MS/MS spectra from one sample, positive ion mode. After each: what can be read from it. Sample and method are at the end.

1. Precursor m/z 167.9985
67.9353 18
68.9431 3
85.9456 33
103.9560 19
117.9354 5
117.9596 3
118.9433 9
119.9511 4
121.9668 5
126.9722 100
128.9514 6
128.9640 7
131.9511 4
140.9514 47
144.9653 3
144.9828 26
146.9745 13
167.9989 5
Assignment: Reads as inorganic or metal-containing ion. Estimated probability 0.80. Observed at 14.1 min.

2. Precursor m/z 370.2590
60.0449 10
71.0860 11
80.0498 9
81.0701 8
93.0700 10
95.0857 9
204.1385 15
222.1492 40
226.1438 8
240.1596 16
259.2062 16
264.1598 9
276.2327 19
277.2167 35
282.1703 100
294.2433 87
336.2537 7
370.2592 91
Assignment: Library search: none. Formula candidates: C20H36NO5+ 0.85. Assuming C20H36NO5+: fragments: 294.2433 C18H32NO2+, 282.1703 C15H24NO4+, 277.2167 C18H29O2+, 276.2327 C18H30NO+, 259.2062 C18H27O+, 240.1596 C13H22NO3+, 226.1438 C12H20NO3+, 222.1492 C13H20NO2+, 95.0857 C7H11+, 93.0700 C7H9+, 81.0701 C6H9+, 80.0498 C5H6N+, 71.0860 C5H11+, 60.0449 C2H6NO+. Observed at 10.7 min.

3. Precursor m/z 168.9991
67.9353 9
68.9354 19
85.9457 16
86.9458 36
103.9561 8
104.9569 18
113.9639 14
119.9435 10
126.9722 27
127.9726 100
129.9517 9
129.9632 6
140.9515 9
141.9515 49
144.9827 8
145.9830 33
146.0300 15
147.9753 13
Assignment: Reads as inorganic or metal-containing ion. Estimated probability 0.80. Observed at 14.1 min.

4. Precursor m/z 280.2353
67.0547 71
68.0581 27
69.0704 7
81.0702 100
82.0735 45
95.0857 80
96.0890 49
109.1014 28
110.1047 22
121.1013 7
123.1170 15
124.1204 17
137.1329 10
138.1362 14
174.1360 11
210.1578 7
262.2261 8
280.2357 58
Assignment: Composition C18H31O2+; not identified further. Class: Fatty Acyls. What was isolated is the M+1 isotope of that ion. Estimated probability 0.98. Observed at 11.1 min.

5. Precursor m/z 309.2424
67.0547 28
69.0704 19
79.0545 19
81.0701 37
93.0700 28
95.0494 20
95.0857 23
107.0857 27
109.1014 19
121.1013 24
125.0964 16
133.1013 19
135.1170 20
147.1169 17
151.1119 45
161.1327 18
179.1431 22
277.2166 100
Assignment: Probably FA 18:3;O methyl ester, C19H32O3, as [M+H]+. Estimated probability 0.75. Observed at 11.7 min.
Peaks: 67.0547 C5H7+; 69.0704 C5H9+; 79.0545 C6H7+; 81.0701 C6H9+; 93.0700 C7H9+; 95.0494 C6H7O+; 95.0857 C7H11+; 107.0857 C8H11+; 109.1014 C8H13+; 121.1013 C9H13+; 125.0964 C8H13O+; 133.1013 C10H13+; 135.1170 C10H15+; 147.1169 C11H15+; 151.1119 C10H15O+; 161.1327 C12H17+; 179.1431 C12H19O+; 277.2166 C18H29O2+

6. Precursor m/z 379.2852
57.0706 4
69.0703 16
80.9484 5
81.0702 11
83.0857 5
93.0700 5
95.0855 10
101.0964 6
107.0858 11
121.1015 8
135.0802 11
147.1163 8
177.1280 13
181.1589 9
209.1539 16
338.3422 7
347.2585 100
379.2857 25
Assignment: Ion C23H39O4+, likely [M+H]+ of C23H38O4; structure open. Estimated probability 0.80. Observed at 11.2 min.
Peaks: 57.0706 C4H9+; 69.0703 C5H9+; 81.0702 C6H9+; 83.0857 C6H11+; 93.0700 C7H9+; 95.0855 C7H11+; 101.0964 C6H13O+; 107.0858 C8H11+; 121.1015 C9H13+; 135.0802 C9H11O+; 147.1163 C11H15+; 177.1280 C12H17O+; 181.1589 C12H21O+; 209.1539 C13H21O2+; 347.2585 C22H35O3+; 379.2857 C23H39O4+ (precursor)

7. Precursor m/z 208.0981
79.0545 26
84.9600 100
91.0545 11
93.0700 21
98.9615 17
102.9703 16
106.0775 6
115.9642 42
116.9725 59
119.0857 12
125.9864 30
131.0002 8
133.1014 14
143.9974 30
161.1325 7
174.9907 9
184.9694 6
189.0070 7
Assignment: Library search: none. No formula scored well. Precursor loses C5H7NO3 to 79.0545. Low-mass fragments fit 133.1014 C10H13+, 119.0857 C9H11+, 93.0700 C7H9+, 91.0545 C7H7+, 79.0545 C6H7+. Observed at 10.8 min.

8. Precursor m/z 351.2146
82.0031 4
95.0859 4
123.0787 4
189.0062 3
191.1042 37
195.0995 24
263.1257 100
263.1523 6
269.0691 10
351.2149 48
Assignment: Ion formula probably C18H32NaO5+. Another ion of the same compound would help confirm this. Estimated probability 0.88. Observed at 10.7 min.
Peaks: 123.0787 C6H12NaO+; 191.1042 C10H16NaO2+; 195.0995 C9H16NaO3+; 263.1257 C13H20NaO4+; 351.2149 C18H32NaO5+ (precursor)

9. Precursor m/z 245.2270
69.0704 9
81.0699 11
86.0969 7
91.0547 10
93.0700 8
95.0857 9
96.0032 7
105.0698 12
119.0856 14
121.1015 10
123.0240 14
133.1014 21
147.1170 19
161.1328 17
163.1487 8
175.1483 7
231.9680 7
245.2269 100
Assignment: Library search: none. No formula scored well. Low-mass fragments fit 163.1487 C12H19+, 161.1328 C12H17+, 147.1170 C11H15+, 133.1014 C10H13+, 121.1015 C9H13+, 119.0856 C9H11+, 105.0698 C8H9+, 95.0857 C7H11+, 93.0700 C7H9+, 91.0547 C7H7+, 81.0699 C6H9+, 69.0704 C5H9+. Commonly read as 91.0547 (benzyl or tropylium), though other structures fit. Observed at 10.8 min.

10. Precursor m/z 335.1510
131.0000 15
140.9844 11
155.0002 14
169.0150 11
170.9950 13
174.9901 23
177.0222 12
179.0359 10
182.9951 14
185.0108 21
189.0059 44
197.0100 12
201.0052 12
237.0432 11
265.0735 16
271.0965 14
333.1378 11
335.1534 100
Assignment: Probably not a sample metabolite as such: nickel adduct ion, NiC16H27N3O+. This scan alone may not settle the call. Estimated probability 0.79. Observed at 11.0 min.

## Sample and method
MS platform: Q Exactive
Study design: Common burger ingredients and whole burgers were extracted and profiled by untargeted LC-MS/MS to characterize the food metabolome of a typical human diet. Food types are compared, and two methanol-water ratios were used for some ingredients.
Sample metadata: material: Tomato; extract: methanol-water 1:1; method: reverse phase C18, positive ESI, Q Exactive
Study: Burger ingredients common human diet
Keywords: Food, Burger, Human diet, Buns, Pickles, Tomato
